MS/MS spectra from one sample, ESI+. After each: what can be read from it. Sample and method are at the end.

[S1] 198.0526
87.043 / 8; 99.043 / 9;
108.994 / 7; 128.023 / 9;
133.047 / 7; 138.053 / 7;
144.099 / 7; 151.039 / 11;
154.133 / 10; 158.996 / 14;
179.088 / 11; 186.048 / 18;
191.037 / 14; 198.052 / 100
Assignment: Tentative composition C7H13KNO3+. This ion alone may not settle the call. RT = 0.3 min

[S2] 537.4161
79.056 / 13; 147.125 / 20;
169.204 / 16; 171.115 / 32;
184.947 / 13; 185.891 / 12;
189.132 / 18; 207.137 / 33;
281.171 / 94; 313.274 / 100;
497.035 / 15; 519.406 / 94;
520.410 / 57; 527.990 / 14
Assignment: Precursor loses H2O to 519.406. Small ions: 147.125 C5H15N4O+. No confident formula. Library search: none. RT = 11.8 min

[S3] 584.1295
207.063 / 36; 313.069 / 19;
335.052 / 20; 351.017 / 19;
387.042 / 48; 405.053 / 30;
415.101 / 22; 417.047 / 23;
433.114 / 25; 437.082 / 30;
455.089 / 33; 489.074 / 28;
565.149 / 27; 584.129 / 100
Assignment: Precursor loses C5H7NO3 to 455.089. No confident formula. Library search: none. RT = 2.2 min

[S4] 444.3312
89.060 / 25; 121.067 / 51;
133.087 / 53; 147.080 / 41 C10H11O+;
177.109 / 15; 233.191 / 37 C16H25O+;
263.927 / 14; 277.223 / 13;
315.179 / 88 C16H27O6+ (C8H19N lost); 316.182 / 24;
336.884 / 13; 427.307 / 100 C24H43O6+ (NH3 lost);
428.310 / 23; 444.330 / 99 C24H46NO6+ (precursor)
Assignment: Tentative composition C24H46NO6+. Confidence 0.63. RT = 7.5 min.
Possible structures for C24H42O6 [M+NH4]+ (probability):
- 0.13 CCCCCC(C)(C)c1ccc(OCCOCCOCCOCCOCCO)cc1
- 0.04 CCCCC(CCC)OCCOCCOCCOCCOCCOc1ccccc1
- 0.04 CCCCCCCCc1ccc(OCCOCCOCCOCCOCCO)cc1
- 0.04 CC(C)CCCCCc1ccc(OCCOCCOCCOCCOCCO)cc1
- 0.75 other

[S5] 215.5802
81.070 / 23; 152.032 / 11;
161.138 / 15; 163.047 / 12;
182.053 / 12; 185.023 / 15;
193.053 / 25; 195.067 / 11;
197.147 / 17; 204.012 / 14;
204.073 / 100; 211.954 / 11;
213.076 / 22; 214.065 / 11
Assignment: No confident formula. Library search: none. RT = 4.4 min

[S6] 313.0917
97.027 / 6; 119.049 / 4 C8H7O+ (C6H10O7 lost);
125.062 / 4; 145.049 / 5 C6H9O4+ (C8H8O4 lost);
147.042 / 6; 149.061 / 23 C9H9O2+ (C5H8O6 lost);
151.039 / 100 C8H7O3+ (C6H10O5 lost); 152.040 / 9;
169.051 / 6; 207.065 / 9 C11H11O4+ (C3H6O4 lost);
253.039 / 4; 295.083 / 6 C14H15O7+ (H2O lost);
313.090 / 10 C14H17O8+ (precursor)
Assignment: Tentative composition C14H17O8+. Confidence 0.69. RT = 2.2 min

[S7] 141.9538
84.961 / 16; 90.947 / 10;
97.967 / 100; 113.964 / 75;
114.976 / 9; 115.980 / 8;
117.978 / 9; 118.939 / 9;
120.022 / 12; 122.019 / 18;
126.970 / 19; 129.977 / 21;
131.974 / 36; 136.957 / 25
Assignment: Likely inorganic or metal-containing ion. Confidence 0.80. RT = 15.0 min

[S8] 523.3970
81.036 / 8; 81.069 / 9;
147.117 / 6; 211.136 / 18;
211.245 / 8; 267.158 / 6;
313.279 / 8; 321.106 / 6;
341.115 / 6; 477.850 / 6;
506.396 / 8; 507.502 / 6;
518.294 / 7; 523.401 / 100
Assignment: Small ions: 147.117 C11H15+. No confident formula. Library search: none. RT = 10.6 min

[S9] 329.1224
105.033 / 100 C7H5O+; 125.023 / 13 C6H5O3+;
149.058 / 11; 161.049 / 12;
177.057 / 11; 191.069 / 26 C11H11O3+ (C4H10O5 lost);
233.081 / 11 C13H13O4+ (C2H8O4 lost); 239.068 / 12;
271.096 / 12; 297.078 / 13;
297.114 / 14; 311.079 / 10;
311.112 / 78 C15H19O7+ (H2O lost); 327.157 / 46
Assignment: Tentative composition C15H21O8+. This scan alone may not settle the call. Confidence 0.80. RT = 1.3 min

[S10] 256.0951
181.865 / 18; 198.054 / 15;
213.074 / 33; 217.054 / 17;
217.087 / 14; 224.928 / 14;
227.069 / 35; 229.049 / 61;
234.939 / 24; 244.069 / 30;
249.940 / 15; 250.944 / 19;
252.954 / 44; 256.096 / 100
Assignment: Ion formula C15H14NO3+; adduct and structure open. This scan alone may not settle the call. Much of the strong signal is not assigned to this ion. RT = 5.6 min

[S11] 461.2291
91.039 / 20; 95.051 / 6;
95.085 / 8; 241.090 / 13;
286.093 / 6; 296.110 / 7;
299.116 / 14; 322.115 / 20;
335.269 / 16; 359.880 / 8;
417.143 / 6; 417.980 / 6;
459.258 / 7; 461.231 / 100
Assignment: Small ions: 91.039 C3H7O3+. No confident formula. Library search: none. RT = 8.5 min

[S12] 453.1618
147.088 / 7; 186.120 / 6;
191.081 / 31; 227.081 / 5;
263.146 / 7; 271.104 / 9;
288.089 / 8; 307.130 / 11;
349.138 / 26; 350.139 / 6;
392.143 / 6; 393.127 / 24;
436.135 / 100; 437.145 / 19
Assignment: Precursor loses NH3 to 436.135. Tentative formulas, best first: C19H25N4O9+ (score 0.75, explains 90%). The first would be C19H24N4O9 as [M+H]+. Under C19H25N4O9+: peaks explained: 436.135 C19H22N3O9+, 393.127 C18H21N2O8+, 392.143 C18H22N3O7+, 307.130 C15H19N2O5+, 227.081 C13H11N2O2+, 191.081 C10H11N2O2+, 147.088 C4H11N4O2+. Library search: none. RT = 2.9 min

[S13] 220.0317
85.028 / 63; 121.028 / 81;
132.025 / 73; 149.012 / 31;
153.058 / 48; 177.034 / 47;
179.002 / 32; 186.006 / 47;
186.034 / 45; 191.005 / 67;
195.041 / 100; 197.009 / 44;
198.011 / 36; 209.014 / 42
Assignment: No confident formula. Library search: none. RT = 2.4 min

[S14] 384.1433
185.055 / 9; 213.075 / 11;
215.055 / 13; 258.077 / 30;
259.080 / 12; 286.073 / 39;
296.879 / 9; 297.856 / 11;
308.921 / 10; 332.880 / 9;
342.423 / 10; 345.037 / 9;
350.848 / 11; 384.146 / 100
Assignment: Tentative formulas, best first: C21H22NO6+ (score 0.13, explains 37%). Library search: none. RT = 6.8 min

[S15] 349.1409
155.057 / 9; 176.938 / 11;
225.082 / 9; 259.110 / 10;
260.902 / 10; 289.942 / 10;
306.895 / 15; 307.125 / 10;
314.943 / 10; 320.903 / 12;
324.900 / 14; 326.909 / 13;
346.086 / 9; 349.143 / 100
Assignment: Tentative composition C20H22NaO4+. This ion alone may not settle the call. RT = 5.8 min

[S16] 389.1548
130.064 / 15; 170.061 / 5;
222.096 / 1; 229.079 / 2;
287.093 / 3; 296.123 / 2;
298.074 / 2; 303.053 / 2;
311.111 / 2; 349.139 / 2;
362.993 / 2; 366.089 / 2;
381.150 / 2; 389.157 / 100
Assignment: Tentative formulas, best first: C16H25N2O9+ (score 0.10, explains 51%). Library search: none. RT = 3.9 min

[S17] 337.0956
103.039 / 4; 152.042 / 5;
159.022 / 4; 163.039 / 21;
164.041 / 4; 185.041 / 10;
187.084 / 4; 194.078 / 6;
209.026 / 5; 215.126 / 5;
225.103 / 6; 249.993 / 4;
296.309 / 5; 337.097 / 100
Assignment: Small ions: 103.039 C4H7O3+. No confident formula. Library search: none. RT = 1.8 min

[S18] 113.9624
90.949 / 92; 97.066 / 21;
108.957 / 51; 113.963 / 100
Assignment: Likely inorganic or metal-containing ion. Confidence 0.80. RT = 1.1 min

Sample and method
Sample origin: Citrus sinensis
MS platform: maXis 4G
Preparation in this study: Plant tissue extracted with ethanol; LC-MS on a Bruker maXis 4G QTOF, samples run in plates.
Sample: strain: Ruby Red; material: Leaf; hlb disease rating: 4; genotype: rootstock: 897 (Cleo x Flying Dragon Trifoliate); health: Sick
Data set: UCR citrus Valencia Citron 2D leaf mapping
